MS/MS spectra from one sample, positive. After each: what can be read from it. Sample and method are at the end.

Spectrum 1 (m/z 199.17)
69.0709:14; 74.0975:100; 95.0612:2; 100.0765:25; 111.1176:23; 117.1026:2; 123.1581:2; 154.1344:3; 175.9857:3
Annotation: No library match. No confident formula. Small ions: 111.1176 C8H15+. It comes off at 24.1 min.

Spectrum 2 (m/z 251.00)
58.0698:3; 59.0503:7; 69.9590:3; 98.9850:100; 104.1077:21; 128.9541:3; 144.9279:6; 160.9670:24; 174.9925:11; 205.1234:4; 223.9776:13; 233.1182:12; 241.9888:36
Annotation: Likely inorganic or metal-containing ion. Estimated probability 0.80. It comes off at 24.2 min.

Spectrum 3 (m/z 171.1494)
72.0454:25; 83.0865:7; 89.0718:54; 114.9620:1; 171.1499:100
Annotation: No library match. No confident formula. Small ions: 89.0718 C3H9N2O+, 83.0865 C6H11+, 72.0454 C3H6NO+. It comes off at 24.2 min.

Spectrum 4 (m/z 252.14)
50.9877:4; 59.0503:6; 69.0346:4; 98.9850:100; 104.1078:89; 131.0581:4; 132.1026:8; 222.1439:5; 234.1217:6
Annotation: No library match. No confident formula. Small ions: 132.1026 C6H14NO2+, 104.1078 C5H14NO+. Possible markers: 104.1078 (choline). It comes off at 24.2 min.

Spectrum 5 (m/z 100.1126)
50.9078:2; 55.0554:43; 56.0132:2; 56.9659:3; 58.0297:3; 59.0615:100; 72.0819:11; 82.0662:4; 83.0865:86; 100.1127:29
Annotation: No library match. No confident formula. Small ions: 83.0865 C6H11+. It comes off at 24.0 min.

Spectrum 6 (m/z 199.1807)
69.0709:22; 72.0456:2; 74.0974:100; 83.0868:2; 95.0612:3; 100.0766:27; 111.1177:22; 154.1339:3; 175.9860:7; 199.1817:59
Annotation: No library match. No confident formula. Small ions: 111.1177 C8H15+, 100.0766 C5H10NO+, 74.0974 C4H12N+. It comes off at 24.2 min.

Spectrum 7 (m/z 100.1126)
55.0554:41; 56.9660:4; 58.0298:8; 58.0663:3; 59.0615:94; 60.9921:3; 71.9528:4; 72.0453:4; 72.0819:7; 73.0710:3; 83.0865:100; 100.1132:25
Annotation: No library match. No confident formula. Small ions: 83.0865 C6H11+. It comes off at 24.3 min.

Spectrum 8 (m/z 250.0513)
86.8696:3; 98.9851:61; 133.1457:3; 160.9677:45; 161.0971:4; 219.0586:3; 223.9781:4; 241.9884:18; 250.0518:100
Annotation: Likely inorganic or metal-containing ion. Estimated probability 0.80. It comes off at 24.0 min.

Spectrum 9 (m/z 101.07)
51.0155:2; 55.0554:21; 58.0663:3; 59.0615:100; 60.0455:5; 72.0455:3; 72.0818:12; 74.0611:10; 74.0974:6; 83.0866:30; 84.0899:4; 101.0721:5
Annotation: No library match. No confident formula. It comes off at 24.3 min.

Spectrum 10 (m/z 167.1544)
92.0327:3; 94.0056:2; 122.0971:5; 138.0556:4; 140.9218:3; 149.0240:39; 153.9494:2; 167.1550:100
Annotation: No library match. No confident formula. Small ions: 122.0971 C8H12N+. It comes off at 24.3 min.

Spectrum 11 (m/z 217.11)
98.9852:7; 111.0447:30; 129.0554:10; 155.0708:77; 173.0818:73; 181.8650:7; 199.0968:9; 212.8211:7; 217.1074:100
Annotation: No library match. No confident formula. It comes off at 24.2 min.

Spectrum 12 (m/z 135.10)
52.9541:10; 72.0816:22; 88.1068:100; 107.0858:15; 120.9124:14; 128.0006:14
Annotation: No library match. No confident formula. It comes off at 24.3 min.

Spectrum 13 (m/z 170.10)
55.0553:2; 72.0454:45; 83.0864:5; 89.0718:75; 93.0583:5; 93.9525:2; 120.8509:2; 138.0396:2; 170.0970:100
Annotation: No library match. No confident formula. Small ions: 83.0864 C6H11+. It comes off at 24.3 min.

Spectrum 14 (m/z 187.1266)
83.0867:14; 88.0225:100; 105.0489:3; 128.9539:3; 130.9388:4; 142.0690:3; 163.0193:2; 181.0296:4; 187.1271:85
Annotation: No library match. No confident formula. It comes off at 24.2 min.

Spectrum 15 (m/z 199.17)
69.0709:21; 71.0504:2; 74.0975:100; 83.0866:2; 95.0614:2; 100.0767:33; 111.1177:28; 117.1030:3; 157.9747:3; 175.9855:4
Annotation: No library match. No confident formula. Small ions: 111.1177 C8H15+. It comes off at 24.3 min.

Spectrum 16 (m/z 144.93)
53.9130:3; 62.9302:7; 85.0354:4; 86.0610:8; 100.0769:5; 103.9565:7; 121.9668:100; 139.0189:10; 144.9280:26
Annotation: Likely inorganic or metal-containing ion. Estimated probability 0.80. It comes off at 24.0 min.

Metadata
Organism: Sphingomonas_sp
Mass spectrometer: Q Exactive
Preparation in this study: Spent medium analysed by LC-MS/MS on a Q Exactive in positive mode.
Sample metadata: material: spent medium; method: Q Exactive, positive mode, LC-MS/MS; treatment: bacterial isolate incubation in plant exudates; strain: URHD0057
Project: Avena isolates exudates uptake
Keywords: Avena, isolates, exudates, uptake
